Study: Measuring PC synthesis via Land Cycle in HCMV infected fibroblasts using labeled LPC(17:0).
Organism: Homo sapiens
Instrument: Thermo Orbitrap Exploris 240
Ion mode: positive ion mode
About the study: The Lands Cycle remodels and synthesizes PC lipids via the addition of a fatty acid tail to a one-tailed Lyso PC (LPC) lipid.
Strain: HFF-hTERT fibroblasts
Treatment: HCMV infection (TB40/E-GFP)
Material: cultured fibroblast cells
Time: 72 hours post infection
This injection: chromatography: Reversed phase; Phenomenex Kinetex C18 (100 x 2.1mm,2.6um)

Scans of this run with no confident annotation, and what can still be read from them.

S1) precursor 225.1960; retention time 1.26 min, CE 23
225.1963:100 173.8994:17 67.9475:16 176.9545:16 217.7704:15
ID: Tentative composition C13H25N2O+. The spectrum may be mixed.

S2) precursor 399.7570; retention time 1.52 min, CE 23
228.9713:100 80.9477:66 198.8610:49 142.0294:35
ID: Reads as inorganic or metal-containing ion. Estimated probability 0.65. The spectrum may be mixed.

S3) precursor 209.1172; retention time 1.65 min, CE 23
209.1169:100[C12H17O3+ precursor] 135.0805:52[C9H11O+ loss of C3H6O2] 80.9478:6 82.9450:4 88.9078:3 203.0701:3 57.9684:3
ID: Tentative composition C12H17O3+. Estimated probability 0.78. The spectrum may be mixed.
Ranked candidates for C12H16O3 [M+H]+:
  ethyl 2-(4-methoxyphenyl)propanoate, CCOC(=O)C(C)c1ccc(OC)cc1 0.11
  other 0.89

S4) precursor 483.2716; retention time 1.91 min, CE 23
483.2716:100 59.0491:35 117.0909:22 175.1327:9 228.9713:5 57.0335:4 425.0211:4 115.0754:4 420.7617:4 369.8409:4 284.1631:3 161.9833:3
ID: No annotation. The spectrum may be mixed.

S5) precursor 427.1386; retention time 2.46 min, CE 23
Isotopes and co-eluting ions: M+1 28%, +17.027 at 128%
427.1385:100[C23H23O8+ precursor] 193.0495:24[C10H9O4+] 359.0752:17[C18H15O8+ loss of C5H8] 69.0698:15[C5H9+] 228.9651:7 341.0650:4[C18H13O7+ loss of C5H10O] 217.0859:3[C13H13O3+] 209.8109:2 71.9780:2 273.8444:2 349.3540:2
ID: Tentative composition C23H23O8+. Estimated probability 0.83.

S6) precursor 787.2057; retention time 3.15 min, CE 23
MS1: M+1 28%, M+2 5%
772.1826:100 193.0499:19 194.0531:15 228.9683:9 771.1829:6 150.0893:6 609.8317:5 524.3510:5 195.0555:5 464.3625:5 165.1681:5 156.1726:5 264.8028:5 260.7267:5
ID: Tentative composition C40H36NO16+. What was isolated is the M+1 isotope of that ion.

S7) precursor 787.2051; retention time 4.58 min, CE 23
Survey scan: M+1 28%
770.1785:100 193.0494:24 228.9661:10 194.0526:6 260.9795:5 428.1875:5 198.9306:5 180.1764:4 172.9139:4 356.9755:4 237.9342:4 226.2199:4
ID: Tentative composition C40H36NO16+. What was isolated is the M+1 isotope of that ion.

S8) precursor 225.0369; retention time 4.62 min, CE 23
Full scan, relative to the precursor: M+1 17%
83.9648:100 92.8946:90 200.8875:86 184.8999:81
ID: Reads as inorganic or metal-containing ion. Estimated probability 0.65.

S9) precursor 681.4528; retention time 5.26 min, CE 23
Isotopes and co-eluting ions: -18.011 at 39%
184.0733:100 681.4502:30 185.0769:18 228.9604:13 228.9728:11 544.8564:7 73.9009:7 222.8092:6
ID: A weak lead: PS 28:0, C34H66NO10P, [M+H]+. What was isolated is the M+1 isotope of that ion. Estimated probability 0.67.

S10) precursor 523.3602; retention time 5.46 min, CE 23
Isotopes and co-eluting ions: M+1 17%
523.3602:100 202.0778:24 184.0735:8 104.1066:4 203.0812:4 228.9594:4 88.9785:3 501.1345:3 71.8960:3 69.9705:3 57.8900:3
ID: Tentative composition C26H53NO7P+. What was isolated is the M+1 isotope of that ion. Estimated probability 0.66.

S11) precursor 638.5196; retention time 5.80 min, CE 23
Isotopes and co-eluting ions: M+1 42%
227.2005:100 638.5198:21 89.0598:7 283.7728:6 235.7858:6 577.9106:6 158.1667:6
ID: Ranked ion formulas (unconfirmed): C34H72NO9+ 0.60. The first would be C34H68O9 as [M+NH4]+.

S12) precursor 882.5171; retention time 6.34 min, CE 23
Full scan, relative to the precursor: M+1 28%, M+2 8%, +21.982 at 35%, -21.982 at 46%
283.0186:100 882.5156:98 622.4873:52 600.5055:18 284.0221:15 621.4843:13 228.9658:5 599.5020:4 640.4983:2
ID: Likely the lipid PI 36:4 (C45H79O13P, [M+Na]+). What was isolated is the M+1 isotope of that ion. Estimated probability 0.71.

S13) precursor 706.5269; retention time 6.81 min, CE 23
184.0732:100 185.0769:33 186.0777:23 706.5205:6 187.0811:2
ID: Likely the lipid PE 33:1 (C38H74NO8P, [M+H]+). What was isolated is the M+2 isotope of that ion. Estimated probability 0.75. The spectrum may be mixed.

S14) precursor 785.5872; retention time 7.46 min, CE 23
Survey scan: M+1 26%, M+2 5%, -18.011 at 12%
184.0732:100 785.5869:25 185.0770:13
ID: Likely the lipid PC 36:3 (C44H82NO8P, [M+H]+). What was isolated is the M+1 isotope of that ion. Estimated probability 0.81.

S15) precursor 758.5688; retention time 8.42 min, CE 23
184.0733:100[C5H15NO4P+] 758.5637:17[C42H81NO8P+ precursor] 299.0616:14 429.0883:10 503.1079:8 281.0511:8 355.0700:8 415.0366:7 359.0279:5 221.0845:4 341.0191:3 239.0952:3 504.1082:2 149.0449:2
ID: Likely formula C42H80NO8P ([M+H]+, ion C42H81NO8P+). Class: Glycerophospholipids. Estimated probability 0.88. The spectrum may be mixed.

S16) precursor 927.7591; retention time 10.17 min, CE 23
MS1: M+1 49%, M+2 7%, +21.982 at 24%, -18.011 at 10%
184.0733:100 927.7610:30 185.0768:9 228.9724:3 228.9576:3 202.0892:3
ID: Likely the lipid PC 46:2 (C54H104NO8P, [M+H]+). What was isolated is the M+1 isotope of that ion. Estimated probability 0.76.

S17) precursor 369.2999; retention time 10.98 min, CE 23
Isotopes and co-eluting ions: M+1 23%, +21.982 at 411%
369.2997:100[C22H41O4+ precursor] 127.1117:25[C8H15O+] 57.0699:12[C4H9+] 81.0699:7[C6H9+] 109.1011:4[C8H13+] 99.0804:3[C6H11O+] 155.1432:1[C10H19O+] 225.1848:1[C14H25O2+ loss of C8H16O2] 71.0856:1[C5H11+] 145.1223:1 67.0542:1 202.0891:1 327.0785:1 202.0658:1
ID: Tentative composition C22H41O4+.

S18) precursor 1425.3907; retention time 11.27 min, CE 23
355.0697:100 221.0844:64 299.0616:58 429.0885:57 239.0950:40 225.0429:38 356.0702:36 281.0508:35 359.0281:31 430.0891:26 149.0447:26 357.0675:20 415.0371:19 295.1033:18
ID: No annotation.

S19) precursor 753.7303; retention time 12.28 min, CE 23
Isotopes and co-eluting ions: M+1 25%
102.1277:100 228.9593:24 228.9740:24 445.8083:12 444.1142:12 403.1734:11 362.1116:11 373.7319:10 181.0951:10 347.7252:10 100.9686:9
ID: Tentative composition C51H94NO2+. What was isolated is the M+1 isotope of that ion.

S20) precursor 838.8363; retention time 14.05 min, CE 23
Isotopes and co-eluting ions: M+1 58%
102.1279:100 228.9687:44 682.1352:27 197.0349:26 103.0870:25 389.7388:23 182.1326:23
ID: Unknown.

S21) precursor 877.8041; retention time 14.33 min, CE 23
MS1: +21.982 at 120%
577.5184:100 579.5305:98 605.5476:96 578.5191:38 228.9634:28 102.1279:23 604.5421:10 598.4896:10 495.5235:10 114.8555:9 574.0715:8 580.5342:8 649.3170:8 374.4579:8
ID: Ion formula C55H106NO6+; adduct and structure open. What was isolated is the M+1 isotope of that ion.

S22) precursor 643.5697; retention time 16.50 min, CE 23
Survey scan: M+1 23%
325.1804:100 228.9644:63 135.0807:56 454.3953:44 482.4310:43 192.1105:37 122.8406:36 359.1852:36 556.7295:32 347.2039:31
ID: Ion formula C38H76NO6+; adduct and structure open. What was isolated is the M+1 isotope of that ion.

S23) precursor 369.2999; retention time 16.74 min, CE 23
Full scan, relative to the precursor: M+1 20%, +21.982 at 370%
369.2998:100[C22H41O4+ precursor] 127.1117:26[C8H15O+] 57.0699:14[C4H9+] 81.0699:8[C6H9+] 99.0804:4[C6H11O+] 109.1011:3[C8H13+] 225.1847:1[C14H25O2+ loss of C8H16O2] 145.1224:1[C8H17O2+] 71.0855:1[C5H11+] 228.9663:1 155.1429:1 202.0657:1 67.0542:1 59.0491:1
ID: Tentative composition C22H41O4+.

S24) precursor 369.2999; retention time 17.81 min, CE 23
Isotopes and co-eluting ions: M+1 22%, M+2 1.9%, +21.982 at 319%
369.2997:100[C22H41O4+ precursor] 127.1117:25[C8H15O+] 57.0699:15[C4H9+] 81.0699:7[C6H9+] 99.0804:4[C6H11O+] 109.1012:3[C8H13+] 225.1850:2[C14H25O2+ loss of C8H16O2] 228.9658:1 71.0854:1[C5H11+] 155.1429:1[C10H19O+] 67.0543:1 145.1224:1 202.0657:1
ID: Tentative composition C22H41O4+.

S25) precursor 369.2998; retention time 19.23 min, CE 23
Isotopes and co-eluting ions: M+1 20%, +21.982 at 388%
369.3000:100[C22H41O4+ precursor] 127.1118:26[C8H15O+] 57.0699:11[C4H9+] 81.0699:7[C6H9+] 109.1013:4[C8H13+] 99.0805:3[C6H11O+] 202.0775:2 225.1850:1[C14H25O2+ loss of C8H16O2] 155.1432:1[C10H19O+] 67.0543:1[C5H7+] 71.0856:1 327.0782:1
ID: Tentative composition C22H41O4+.

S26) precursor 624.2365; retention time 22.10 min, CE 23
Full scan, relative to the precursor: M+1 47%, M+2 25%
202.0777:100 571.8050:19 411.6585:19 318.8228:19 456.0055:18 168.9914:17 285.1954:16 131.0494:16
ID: Ranked ion formulas (unconfirmed): C32H38N3O8S+ 0.10.

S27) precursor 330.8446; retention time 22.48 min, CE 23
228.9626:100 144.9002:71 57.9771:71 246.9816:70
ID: Reads as inorganic or metal-containing ion. Estimated probability 0.65.

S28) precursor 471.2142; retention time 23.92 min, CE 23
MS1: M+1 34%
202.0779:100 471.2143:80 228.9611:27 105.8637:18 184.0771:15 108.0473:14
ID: Ranked ion formulas (unconfirmed): C19H38BrF2N4O2+ 0.13.

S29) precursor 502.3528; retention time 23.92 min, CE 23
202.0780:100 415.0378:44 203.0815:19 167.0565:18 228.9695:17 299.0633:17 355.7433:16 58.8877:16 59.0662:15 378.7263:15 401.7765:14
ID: Reads as siloxane background ion. Estimated probability 0.95.

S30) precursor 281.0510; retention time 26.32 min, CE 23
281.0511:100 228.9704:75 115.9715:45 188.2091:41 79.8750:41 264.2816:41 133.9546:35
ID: Reads as inorganic or metal-containing ion. Estimated probability 0.65.

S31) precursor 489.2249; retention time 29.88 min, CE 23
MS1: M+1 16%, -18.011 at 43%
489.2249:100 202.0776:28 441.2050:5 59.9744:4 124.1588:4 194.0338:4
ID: Ranked ion formulas (unconfirmed): C23H38O9P+ 0.14.
